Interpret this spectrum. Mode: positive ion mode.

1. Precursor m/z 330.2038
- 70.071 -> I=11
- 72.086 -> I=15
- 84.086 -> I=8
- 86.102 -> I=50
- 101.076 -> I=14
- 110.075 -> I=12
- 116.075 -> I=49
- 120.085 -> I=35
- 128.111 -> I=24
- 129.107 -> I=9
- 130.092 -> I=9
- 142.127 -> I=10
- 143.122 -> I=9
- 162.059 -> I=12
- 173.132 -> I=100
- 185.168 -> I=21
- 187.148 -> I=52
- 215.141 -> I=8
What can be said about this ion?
Best ion formula, uncertain: C15H28N3O5+. This scan alone may not settle the call. Much of the strong signal is not assigned to this ion. Retention time: 2.9 min.

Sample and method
Species: Mus musculus
MS platform: impact
Treatment: Trypanosoma cruzi infection (CL+Luc)
Infection phase: pre
Method: LC-MS C18 positive ESI, maXis Impact
Latitude and longitude as deposited: 32.84 N, 117.26 W
Health: Chagas disease (infected)
Time: day 0 post-infection
Material: feces
Extract: 50% methanol
MassIVE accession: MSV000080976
